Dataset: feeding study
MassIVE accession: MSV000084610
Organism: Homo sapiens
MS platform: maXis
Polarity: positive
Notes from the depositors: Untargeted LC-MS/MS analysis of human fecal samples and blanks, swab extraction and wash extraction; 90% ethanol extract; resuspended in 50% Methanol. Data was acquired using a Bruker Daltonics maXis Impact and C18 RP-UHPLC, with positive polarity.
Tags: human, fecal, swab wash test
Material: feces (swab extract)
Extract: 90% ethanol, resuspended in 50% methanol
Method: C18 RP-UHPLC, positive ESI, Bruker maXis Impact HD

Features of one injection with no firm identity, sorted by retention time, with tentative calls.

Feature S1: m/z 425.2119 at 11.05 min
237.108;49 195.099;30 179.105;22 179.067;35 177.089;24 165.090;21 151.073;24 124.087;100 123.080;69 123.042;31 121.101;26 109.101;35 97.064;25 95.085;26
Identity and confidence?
Ranked ion formulas (unconfirmed): C17H33N2O10+ 0.12; C20H34NaO8+ 0.10. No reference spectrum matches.

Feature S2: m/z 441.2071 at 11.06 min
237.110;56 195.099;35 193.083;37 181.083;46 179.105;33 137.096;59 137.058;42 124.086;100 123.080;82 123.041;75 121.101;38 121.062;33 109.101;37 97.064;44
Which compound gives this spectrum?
Fragments with one fitting formula: 121.101 C9H13+. Ranked ion formulas (unconfirmed): C20H34NaO9+ 0.08. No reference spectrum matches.

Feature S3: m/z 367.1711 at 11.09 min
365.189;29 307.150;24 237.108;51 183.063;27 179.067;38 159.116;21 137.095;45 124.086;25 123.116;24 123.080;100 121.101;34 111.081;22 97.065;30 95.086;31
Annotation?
Neutral losses: C2H4O2 to 307.150. Fragments with one fitting formula: 95.086 C7H11+. Ranked ion formulas (unconfirmed): C17H28NaO7+ 0.08. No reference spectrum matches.

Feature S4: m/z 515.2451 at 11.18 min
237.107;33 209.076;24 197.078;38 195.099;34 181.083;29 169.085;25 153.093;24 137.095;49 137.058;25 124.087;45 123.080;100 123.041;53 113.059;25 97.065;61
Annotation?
Ion formula probably C21H35N6O9+. This spectrum alone may not be enough to confirm it. (p = 0.70).
Peaks:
97.065 = C6H9O+
113.059 = C6H9O2+
124.087 = C6H10N3+
137.095 = C9H13O+
169.085 = C9H13O3+
209.076 = C6H13N2O6+

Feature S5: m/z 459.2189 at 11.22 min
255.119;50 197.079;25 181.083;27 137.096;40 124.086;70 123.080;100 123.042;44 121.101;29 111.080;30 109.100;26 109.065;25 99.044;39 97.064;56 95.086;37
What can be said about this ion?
Fragments with one fitting formula: 95.086 C7H11+. Ranked ion formulas (unconfirmed): C20H36NaO10+ 0.11. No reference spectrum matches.

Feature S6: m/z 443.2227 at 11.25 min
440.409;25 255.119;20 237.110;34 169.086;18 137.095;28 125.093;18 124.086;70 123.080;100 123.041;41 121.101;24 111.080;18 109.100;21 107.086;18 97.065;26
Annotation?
Fragments with one fitting formula: 107.086 C8H11+. Ranked ion formulas (unconfirmed): C20H36NaO9+ 0.08. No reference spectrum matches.

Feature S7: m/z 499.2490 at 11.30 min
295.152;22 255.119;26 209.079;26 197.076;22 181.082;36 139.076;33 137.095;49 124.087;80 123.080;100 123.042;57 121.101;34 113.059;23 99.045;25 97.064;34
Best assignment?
Ion formula probably C23H40NaO10+. (p = 0.56).
Peaks:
99.045 = C5H7O2+
113.059 = C6H9O2+
121.101 = C9H13+
123.042 = C5H8NaO2+
139.076 = C8H11O2+
181.082 = C8H14NaO3+

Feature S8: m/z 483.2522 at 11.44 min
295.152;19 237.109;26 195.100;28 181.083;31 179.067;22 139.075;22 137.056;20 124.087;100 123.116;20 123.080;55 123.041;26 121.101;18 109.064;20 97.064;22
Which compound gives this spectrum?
Formula: undetermined. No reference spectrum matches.

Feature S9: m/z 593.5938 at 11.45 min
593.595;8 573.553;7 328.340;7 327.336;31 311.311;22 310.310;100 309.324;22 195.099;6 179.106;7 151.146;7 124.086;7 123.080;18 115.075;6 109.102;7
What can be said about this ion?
Tentatively CCCCCCCCCCCCCCCCCC(=O)NCCNC(=O)CCCCCCCCCCCCCCCCC or a related isomer (C38H76N2O2, [M+H]+). A better scan would help confirm this. (p = 0.63).
Chance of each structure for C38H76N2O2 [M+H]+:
CCCCCCCCCCCCCCCCCC(=O)NCCNC(=O)CCCCCCCCCCCCCCCCC, p=0.63
N-(2-aminoethyl)-N-octadecanoyloctadecanamide, CCCCCCCCCCCCCCCCCC(=O)N(CCN)C(=O)CCCCCCCCCCCCCCCCC, p=0.03
CC(C)CCCCCCCCCCCCCCC(=O)NCCNC(=O)CCCCCCCCCCCCCCC(C)C, p=0.03
other, p=0.31
Peaks:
109.102 = C8H13+
115.075 = C6H11O2+
179.106 = C11H15O2+
309.324 = C20H41N2+
310.310 = C20H40NO+
327.336 = C20H43N2O+
593.595 = C38H77N2O2+ (precursor)

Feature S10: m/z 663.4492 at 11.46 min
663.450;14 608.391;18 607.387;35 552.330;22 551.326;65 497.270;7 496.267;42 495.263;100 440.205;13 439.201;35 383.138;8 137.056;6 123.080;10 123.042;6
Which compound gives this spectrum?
Likely Tris(2,4-di-tert-butylphenyl)phosphate, CC(C)(C)c1ccc(OP(=O)(Oc2ccc(C(C)(C)C)cc2C(C)(C)C)Oc2ccc(C(C)(C)C)cc2C(C)(C)C)c(C(C)(C)C)c1 (C42H63O4P, [M+H]+). Likely class: Organic phosphoric acids and derivatives. (p = 0.82).
Chance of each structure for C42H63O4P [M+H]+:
Tris(2,4-di-tert-butylphenyl)phosphate, CC(C)(C)c1ccc(OP(=O)(Oc2ccc(C(C)(C)C)cc2C(C)(C)C)Oc2ccc(C(C)(C)C)cc2C(C)(C)C)c(C(C)(C)C)c1, p=0.82
other, p=0.18
Peaks:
383.138 = C22H24O4P+
439.201 = C26H32O4P+
495.263 = C30H40O4P+
551.326 = C34H48O4P+
607.387 = C38H56O4P+ loss of C4H8
663.450 = C42H64O4P+ (precursor)

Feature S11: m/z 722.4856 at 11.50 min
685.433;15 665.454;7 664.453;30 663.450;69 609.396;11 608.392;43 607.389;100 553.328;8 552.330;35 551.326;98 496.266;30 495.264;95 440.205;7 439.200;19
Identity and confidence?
Ranked ion formulas (unconfirmed): C40H68NO10+ 0.14. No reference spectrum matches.

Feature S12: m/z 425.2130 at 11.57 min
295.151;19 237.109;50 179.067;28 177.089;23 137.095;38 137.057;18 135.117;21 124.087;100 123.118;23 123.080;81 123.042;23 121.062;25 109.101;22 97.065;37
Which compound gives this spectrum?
Ion formula probably C20H34NaO8+. This spectrum alone may not be enough to confirm it. (p = 0.54).
Peaks:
97.065 = C6H9O+
109.101 = C8H13+
121.062 = C6H10NaO+
123.042 = C5H8NaO2+
123.118 = C9H15+
135.117 = C10H15+
137.057 = C6H10NaO2+
177.089 = C9H14NaO2+
179.067 = C8H12NaO3+
237.109 = C11H18NaO4+
295.151 = C14H24NaO5+

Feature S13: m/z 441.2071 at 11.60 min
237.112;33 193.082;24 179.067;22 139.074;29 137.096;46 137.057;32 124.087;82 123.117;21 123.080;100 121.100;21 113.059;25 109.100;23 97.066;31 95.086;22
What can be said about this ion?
Ranked ion formulas (unconfirmed): C17H33N2O11+ 0.13. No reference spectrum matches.

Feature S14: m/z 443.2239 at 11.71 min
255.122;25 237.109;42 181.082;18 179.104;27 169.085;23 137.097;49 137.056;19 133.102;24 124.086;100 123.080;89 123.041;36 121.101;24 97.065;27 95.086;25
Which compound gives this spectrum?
Ion formula probably C20H36NaO9+. This ion alone may not settle the call. (p = 0.56).
Peaks:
95.086 = C7H11+
97.065 = C6H9O+
121.101 = C9H13+
123.041 = C5H8NaO2+
133.102 = C10H13+
137.056 = C6H10NaO2+
137.097 = C9H13O+
179.104 = C9H16NaO2+
181.082 = C8H14NaO3+
237.109 = C11H18NaO4+

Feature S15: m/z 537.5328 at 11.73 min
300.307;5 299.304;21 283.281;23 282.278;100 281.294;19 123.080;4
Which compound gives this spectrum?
Tentatively N-[2-(hexadecanoylamino)ethyl]hexadecanamide, CCCCCCCCCCCCCCCC(=O)NCCNC(=O)CCCCCCCCCCCCCCC or a related isomer (C34H68N2O2, [M+H]+). Likely class: Fatty Acyls. (p = 0.68).
Chance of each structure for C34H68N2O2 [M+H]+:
N-[2-(hexadecanoylamino)ethyl]hexadecanamide, CCCCCCCCCCCCCCCC(=O)NCCNC(=O)CCCCCCCCCCCCCCC, p=0.68
other, p=0.32
Peaks:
281.294 = C18H37N2+
282.278 = C18H36NO+
299.304 = C18H39N2O+

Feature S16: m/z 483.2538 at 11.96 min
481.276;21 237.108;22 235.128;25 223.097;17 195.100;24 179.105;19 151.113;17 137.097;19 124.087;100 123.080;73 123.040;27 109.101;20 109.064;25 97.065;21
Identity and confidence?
Fragments with one fitting formula: 137.097 C9H13O+. Ranked ion formulas (unconfirmed): C20H39N2O11+ 0.15. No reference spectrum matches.

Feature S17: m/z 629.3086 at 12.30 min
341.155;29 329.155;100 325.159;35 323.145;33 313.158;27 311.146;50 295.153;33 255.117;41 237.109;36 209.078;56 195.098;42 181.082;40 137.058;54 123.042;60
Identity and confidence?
Ranked ion formulas (unconfirmed): C36H46NaO8+ 0.13. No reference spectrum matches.

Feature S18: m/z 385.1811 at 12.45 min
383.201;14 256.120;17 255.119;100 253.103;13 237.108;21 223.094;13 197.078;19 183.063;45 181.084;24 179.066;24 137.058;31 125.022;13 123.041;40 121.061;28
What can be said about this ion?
Ion formula probably C17H30NaO8+. (p = 0.60).
Peaks:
121.061 = C6H10NaO+
123.041 = C5H8NaO2+
125.022 = C4H6NaO3+
137.058 = C6H10NaO2+
179.066 = C8H12NaO3+
181.084 = C8H14NaO3+
183.063 = C7H12NaO4+
197.078 = C8H14NaO4+
223.094 = C10H16NaO4+
237.108 = C11H18NaO4+
253.103 = C11H18NaO5+
255.119 = C11H20NaO5+

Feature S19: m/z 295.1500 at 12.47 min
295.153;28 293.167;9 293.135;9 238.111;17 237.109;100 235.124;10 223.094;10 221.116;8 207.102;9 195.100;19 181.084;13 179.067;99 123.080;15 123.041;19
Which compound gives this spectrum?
Ion formula probably C14H24NaO5+. (p = 0.80).
Chance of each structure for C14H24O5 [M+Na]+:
1,2-bis[(4S)-2,2-dimethyl-1,3-dioxolan-4-yl]but-3-en-2-ol, C=CC(O)(CC1COC(C)(C)O1)C1COC(C)(C)O1, p=0.16
other, p=0.84
Peaks:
123.041 = C5H8NaO2+
179.067 = C8H12NaO3+
181.084 = C8H14NaO3+
207.102 = C12H15O3+ loss of C2H9NaO2
237.109 = C11H18NaO4+ loss of C3H6O
295.153 = C14H24NaO5+ (precursor)

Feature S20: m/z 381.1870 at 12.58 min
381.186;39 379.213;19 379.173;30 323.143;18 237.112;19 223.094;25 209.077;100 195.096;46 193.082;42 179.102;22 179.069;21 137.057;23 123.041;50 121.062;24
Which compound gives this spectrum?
C18H30NaO7+; most likely C18H30O7 as [M+Na]+. No structure assigned. A better scan would help confirm this. (p = 0.90).
Peaks:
121.062 = C6H10NaO+
123.041 = C5H8NaO2+
137.057 = C6H10NaO2+
193.082 = C9H14NaO3+
209.077 = C9H14NaO4+
223.094 = C10H16NaO4+
323.143 = C15H24NaO6+ loss of C3H6O
381.186 = C18H30NaO7+ (precursor)

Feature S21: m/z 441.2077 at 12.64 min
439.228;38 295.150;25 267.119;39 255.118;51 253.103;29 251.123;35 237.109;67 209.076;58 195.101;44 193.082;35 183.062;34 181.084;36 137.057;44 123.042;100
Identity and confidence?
C20H34NaO9+; most likely C20H34O9 as [M+Na]+. No structure assigned. A better scan would help confirm this. (p = 0.77).
Peaks:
123.042 = C5H8NaO2+
137.057 = C6H10NaO2+
181.084 = C8H14NaO3+
183.062 = C7H12NaO4+
193.082 = C9H14NaO3+
209.076 = C9H14NaO4+
237.109 = C11H18NaO4+
251.123 = C12H20NaO4+
253.103 = C11H18NaO5+
255.118 = C11H20NaO5+
267.119 = C12H20NaO5+
295.150 = C14H24NaO5+

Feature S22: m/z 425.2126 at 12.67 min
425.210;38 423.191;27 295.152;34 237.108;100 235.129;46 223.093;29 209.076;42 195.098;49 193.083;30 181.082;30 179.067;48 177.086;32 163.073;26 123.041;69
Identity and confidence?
C20H34NaO8+; most likely C20H34O8 as [M+Na]+. No structure assigned. (p = 0.89).
Peaks:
123.041 = C5H8NaO2+
163.073 = C8H12NaO2+
179.067 = C8H12NaO3+
181.082 = C8H14NaO3+
193.083 = C9H14NaO3+
195.098 = C9H16NaO3+
209.076 = C9H14NaO4+
223.093 = C10H16NaO4+
235.129 = C12H20NaO3+
237.108 = C11H18NaO4+
425.210 = C20H34NaO8+ (precursor)

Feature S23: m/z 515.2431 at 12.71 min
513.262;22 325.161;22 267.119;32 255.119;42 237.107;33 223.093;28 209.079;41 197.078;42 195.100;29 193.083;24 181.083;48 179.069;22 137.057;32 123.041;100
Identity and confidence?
Ion formula probably C21H35N6O9+. This spectrum alone may not be enough to confirm it. (p = 0.59)

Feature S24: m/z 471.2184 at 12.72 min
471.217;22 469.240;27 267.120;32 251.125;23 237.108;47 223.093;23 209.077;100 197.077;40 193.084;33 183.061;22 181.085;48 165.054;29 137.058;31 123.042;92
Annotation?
Formula: undetermined. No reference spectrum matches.

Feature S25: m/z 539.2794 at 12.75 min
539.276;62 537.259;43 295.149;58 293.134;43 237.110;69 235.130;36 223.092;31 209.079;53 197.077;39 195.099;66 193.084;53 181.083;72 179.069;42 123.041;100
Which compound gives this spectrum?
Ranked ion formulas (unconfirmed): C27H43N2O7S+ 0.13. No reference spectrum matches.

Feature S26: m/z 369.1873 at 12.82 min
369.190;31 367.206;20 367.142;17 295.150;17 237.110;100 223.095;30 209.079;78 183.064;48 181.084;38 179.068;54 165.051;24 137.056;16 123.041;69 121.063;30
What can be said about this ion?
C17H30NaO7+; most likely C17H30O7 as [M+Na]+. No structure assigned. A better scan would help confirm this. (p = 0.73).
Peaks:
121.063 = C6H10NaO+
123.041 = C5H8NaO2+
137.056 = C6H10NaO2+
165.051 = C7H10NaO3+
179.068 = C8H12NaO3+
209.079 = C9H14NaO4+
223.095 = C10H16NaO4+
237.110 = C11H18NaO4+
295.150 = C14H24NaO5+ loss of C3H6O2
369.190 = C17H30NaO7+ (precursor)

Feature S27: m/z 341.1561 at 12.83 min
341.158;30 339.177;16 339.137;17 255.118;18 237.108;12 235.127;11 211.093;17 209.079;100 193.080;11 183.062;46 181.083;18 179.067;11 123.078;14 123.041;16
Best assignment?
Ion formula probably C15H26NaO7+. This spectrum alone may not be enough to confirm it. (p = 0.65).
Peaks:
123.041 = C5H8NaO2+
179.067 = C8H12NaO3+
181.083 = C8H14NaO3+
183.062 = C7H12NaO4+
209.079 = C9H14NaO4+
211.093 = C9H16NaO4+
237.108 = C11H18NaO4+
255.118 = C11H20NaO5+ loss of C4H6O2
341.158 = C15H26NaO7+ (precursor)

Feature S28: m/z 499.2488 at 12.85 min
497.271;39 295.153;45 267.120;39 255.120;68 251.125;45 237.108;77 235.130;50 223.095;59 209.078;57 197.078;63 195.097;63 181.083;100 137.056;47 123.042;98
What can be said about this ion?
Ranked ion formulas (unconfirmed): C23H40NaO10+ 0.08. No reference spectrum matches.

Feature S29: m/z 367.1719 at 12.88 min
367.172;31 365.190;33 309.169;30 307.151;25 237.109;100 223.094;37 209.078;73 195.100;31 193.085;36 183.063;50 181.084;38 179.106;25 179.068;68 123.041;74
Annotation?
Ion formula probably C17H28NaO7+. This spectrum alone may not be enough to confirm it. (p = 0.70).
Peaks:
123.041 = C5H8NaO2+
179.068 = C8H12NaO3+
179.106 = C11H15O2+
181.084 = C8H14NaO3+
183.063 = C7H12NaO4+
209.078 = C9H14NaO4+
223.094 = C10H16NaO4+
237.109 = C11H18NaO4+
307.151 = C15H24NaO5+ loss of C2H4O2
367.172 = C17H28NaO7+ (precursor)
